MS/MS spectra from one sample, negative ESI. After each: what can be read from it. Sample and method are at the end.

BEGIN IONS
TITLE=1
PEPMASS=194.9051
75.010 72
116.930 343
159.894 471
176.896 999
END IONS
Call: Likely inorganic or metal-containing ion. Observed at 6.1 min. Energy setting: 30.

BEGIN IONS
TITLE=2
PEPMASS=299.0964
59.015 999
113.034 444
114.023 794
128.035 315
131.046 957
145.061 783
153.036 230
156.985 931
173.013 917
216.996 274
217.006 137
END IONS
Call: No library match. Formula: undetermined. Fragments with one fitting formula: 128.035 C5H6NO3-, 113.034 C4H5N2O2-, 59.015 C2H3O2-. Observed at 6.2 min. Energy setting: 30.

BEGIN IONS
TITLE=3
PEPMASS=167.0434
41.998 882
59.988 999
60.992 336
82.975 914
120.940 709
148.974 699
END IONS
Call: Composition C5H8N2NaO3-; not identified further. This ion alone may not settle the call. Much of the strong signal is not assigned to this ion. Observed at 6.2 min. Energy setting: 30.

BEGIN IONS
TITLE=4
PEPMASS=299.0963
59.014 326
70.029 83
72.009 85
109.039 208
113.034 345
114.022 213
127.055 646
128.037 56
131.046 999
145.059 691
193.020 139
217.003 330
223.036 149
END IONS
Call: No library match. Formula: undetermined. Fragments with one fitting formula: 113.034 C4H5N2O2-, 72.009 C2H2NO2-, 70.029 C3H4NO-, 59.014 C2H3O2-. Observed at 6.2 min. Energy setting: 30.

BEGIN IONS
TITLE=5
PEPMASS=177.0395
47.014 22
59.015 49 C2H3O2- loss of C4H6O4
75.009 999 C2H3O3- loss of C4H6O3
76.968 145
94.981 63
158.962 23
END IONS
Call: Ion formula probably C6H9O6-. This ion alone may not settle the call. Observed at 6.2 min. Energy setting: 30.

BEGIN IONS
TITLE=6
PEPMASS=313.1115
101.073 40 C4H9N2O-
109.039 111
127.051 358 C5H7N2O2- loss of C7H10N2O4
128.037 139
145.063 999 C5H9N2O3- loss of C7H8N2O3
162.958 42
167.046 172 C7H7N2O3- loss of C5H10N2O3
188.942 123
207.030 105 C10H7O5- loss of C2H10N4O
END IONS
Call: Ion formula probably C12H17N4O6-. Observed at 6.2 min. Energy setting: 30.

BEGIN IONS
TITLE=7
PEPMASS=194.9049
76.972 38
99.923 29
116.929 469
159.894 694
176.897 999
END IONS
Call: Likely inorganic or metal-containing ion. Observed at 6.2 min. Energy setting: 30.

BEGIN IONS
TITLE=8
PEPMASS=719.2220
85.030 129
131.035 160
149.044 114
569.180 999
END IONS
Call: Ion formula probably C27H43O22-. This scan alone may not settle the call. Observed at 6.2 min. Energy setting: 30.

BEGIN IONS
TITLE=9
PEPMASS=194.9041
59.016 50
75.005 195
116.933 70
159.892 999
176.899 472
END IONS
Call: Likely inorganic or metal-containing ion. This scan alone may not settle the call. Observed at 6.2 min. Energy setting: 30.

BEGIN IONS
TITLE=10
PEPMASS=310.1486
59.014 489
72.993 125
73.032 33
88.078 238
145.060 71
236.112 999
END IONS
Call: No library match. Tentative formulas, best first: C12H24NO8-, score 0.54. If C12H24NO8-: fragments: 236.112 C9H18NO6-, 88.078 C4H10NO-, 72.993 C2HO3-, 59.014 C2H3O2-. Observed at 6.2 min. Energy setting: 30.

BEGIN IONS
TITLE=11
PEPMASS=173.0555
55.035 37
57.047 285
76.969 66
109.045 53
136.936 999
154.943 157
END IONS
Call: Ion formula probably C6H9N2O4-. This ion alone may not settle the call. Much of the strong signal is not assigned to this ion. Observed at 6.2 min. Energy setting: 30.

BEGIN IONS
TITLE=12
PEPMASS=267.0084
59.011 892
61.988 366
64.951 374 HS2-
70.027 194
72.995 595 C2HO3- loss of C5H10N2O2S2
74.008 999 C2H4NS- loss of C5H7NO5S
102.002 235 C3H4NOS- loss of C4H7NO4S
167.042 600
182.916 628
END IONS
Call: Composition C7H11N2O5S2-; not identified further. Likely class: Carboxylic acids and derivatives. This scan alone may not settle the call. Observed at 6.2 min. Energy setting: 30.

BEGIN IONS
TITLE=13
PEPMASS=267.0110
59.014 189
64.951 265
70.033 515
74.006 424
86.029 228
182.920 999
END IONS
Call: Composition C7H11N2O5S2-; not identified further. This scan alone may not settle the call. Much of the strong signal is not assigned to this ion. Observed at 6.2 min. Energy setting: 30.

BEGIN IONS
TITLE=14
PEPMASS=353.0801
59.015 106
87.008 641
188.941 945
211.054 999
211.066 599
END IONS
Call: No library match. Formula: undetermined. Fragments with one fitting formula: 87.008 C3H3O3-, 59.015 C2H3O2-. Observed at 6.3 min. Energy setting: 30.

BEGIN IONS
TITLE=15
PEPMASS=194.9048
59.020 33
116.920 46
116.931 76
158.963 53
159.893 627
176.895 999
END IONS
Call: Likely inorganic or metal-containing ion. Observed at 6.3 min. Energy setting: 30.

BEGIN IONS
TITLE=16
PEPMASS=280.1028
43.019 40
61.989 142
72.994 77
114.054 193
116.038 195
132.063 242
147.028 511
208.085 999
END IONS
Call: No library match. Tentative formulas, best first: C11H22NO3S2-, score 0.11. Fragments with one fitting formula: 72.994 C2HO3-. Observed at 6.4 min. Energy setting: 30.

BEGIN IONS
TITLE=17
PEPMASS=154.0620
66.036 337 C4H4N- loss of C2H4N2O2
67.030 68 C3H3N2- loss of C3H5NO2
80.037 371
93.046 999 C5H5N2- loss of CH3NO2
END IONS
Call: Ion C6H8N3O2-, likely [M-H]- of C6H9N3O2; structure open. Observed at 6.4 min. Energy setting: 30.
Possible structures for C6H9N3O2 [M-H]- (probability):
  23% histidine, NC(Cc1c[nH]cn1)C(=O)O
  3% 3-Imidazolyl-alanine, NC(Cc1ncc[nH]1)C(=O)O
  74% other

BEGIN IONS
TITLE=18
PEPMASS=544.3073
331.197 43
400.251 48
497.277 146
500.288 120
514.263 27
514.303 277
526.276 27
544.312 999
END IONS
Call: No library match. Tentative formulas, best first: C27H46NO10-, score 0.24. Observed at 6.5 min. Energy setting: 30.

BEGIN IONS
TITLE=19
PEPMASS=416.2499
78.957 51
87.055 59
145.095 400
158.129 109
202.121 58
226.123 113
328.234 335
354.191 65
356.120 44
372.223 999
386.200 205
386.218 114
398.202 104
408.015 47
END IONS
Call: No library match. Tentative formulas, best first: C18H34N5O6-, score 0.11. Fragments with one fitting formula: 87.055 C3H7N2O-. Observed at 6.6 min. Energy setting: 30.

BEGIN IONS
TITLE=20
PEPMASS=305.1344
59.015 570 C2H3O2-
102.056 802 C4H8NO2-
112.040 350 C5H6NO2- loss of C7H15NO5
113.035 272 C4H5N2O2- loss of C8H16O5
114.018 417 C4H4NO3- loss of C8H17NO4
126.019 656 C5H4NO3- loss of C7H17NO4
128.035 999 C5H6NO3- loss of C7H15NO4
142.052 340 C6H8NO3- loss of C6H13NO4
146.048 318
186.036 215
187.107 463 C8H15N2O3- loss of C4H6O4
213.087 439 C9H13N2O4- loss of C3H8O3
215.068 485 C8H11N2O5- loss of C4H10O2
231.098 742 C9H15N2O5- loss of C3H6O2
END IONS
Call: Ion formula probably C12H21N2O7-. This ion alone may not settle the call. Observed at 6.6 min. Energy setting: 30.

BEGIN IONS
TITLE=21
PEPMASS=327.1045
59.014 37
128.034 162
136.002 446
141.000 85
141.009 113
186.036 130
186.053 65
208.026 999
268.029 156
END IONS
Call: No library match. Tentative formulas, best first: C11H23N2O5S2-, score 0.19. Mass differences fit C3H9N to 268.029. Observed at 6.7 min. Energy setting: 30.

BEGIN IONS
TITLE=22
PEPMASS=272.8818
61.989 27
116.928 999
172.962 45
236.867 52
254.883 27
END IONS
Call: Likely inorganic or metal-containing ion. This scan alone may not settle the call. Observed at 6.7 min. Energy setting: 30.

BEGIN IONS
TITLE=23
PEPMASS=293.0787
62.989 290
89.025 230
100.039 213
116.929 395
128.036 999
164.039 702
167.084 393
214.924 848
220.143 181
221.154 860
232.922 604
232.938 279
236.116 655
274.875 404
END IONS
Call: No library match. Formula: undetermined. Observed at 6.7 min. Energy setting: 30.

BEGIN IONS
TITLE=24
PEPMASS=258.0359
41.999 20
59.015 24
61.987 78
78.959 999 O3P- loss of C6H13NO5
96.968 28
131.959 36
136.944 37
154.948 39
171.006 423 C3H8O6P- loss of C3H5NO2
178.017 28
179.983 70
239.913 32
END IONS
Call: [M-H]- of C6H14NO8P; best candidate, uncertain: glycero-3-phosphoserine, NC(COP(=O)(O)OCC(O)CO)C(=O)O. Likely class: Glycerophospholipids. Observed at 6.8 min. Energy setting: 30.
Possible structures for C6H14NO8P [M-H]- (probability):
  63% glycero-3-phosphoserine, NC(COP(=O)(O)OCC(O)CO)C(=O)O
  5% NC(COP(=O)(O)OC(CO)CO)C(=O)O
  32% other

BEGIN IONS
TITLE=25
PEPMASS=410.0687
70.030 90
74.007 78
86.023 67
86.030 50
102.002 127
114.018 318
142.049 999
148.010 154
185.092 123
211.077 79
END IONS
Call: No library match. Tentative formulas, best first: C13H20N3O8S2-, score 0.19. Fragments with one fitting formula: 114.018 C4H4NO3-, 86.023 C3H4NO2-, 70.030 C3H4NO-. Observed at 6.8 min. Energy setting: 30.

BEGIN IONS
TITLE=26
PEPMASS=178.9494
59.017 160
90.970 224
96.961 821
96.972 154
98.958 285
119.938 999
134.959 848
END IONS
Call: Likely inorganic or metal-containing ion. Observed at 6.8 min. Energy setting: 30.

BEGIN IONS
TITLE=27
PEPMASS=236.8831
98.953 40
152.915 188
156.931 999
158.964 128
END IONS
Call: Ion formula probably CHO8S3-. This ion alone may not settle the call. Much of the strong signal is not assigned to this ion. Observed at 6.8 min. Energy setting: 30.

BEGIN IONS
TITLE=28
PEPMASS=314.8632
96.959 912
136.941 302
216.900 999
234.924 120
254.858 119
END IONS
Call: Likely inorganic or metal-containing ion. Observed at 6.8 min. Energy setting: 30.

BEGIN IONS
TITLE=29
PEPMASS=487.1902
59.016 109
96.011 83
97.041 56 C4H5N2O-
130.063 32 C4H8N3O2-
210.047 287
225.043 127
242.076 286
244.101 442
244.122 88
338.109 156
341.123 261
470.158 92
487.185 999 C17H27N8O9- precursor
END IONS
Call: Ion formula probably C17H27N8O9-. Observed at 6.8 min. Energy setting: 30.
Possible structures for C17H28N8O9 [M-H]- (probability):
  10% NC(=O)CCC(NC(=O)C(CC(N)=O)NC(=O)C(CC(N)=O)NC(=O)C(N)CC(N)=O)C(=O)O (in silico)
  90% other

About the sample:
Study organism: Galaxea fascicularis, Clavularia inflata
Instrument: ABI Sciex 6600 TripleTOF
Material: whole coral holobiont
Method: HILIC, negative mode
Time: 72 h
Treatment: control (27 °C)
This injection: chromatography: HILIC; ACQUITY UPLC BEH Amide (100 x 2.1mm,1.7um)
Data set: Lineage-Specific Thermal Tolerance Mechanisms in Stony and Soft Corals: Insights from Photophysiology and Metabolomics
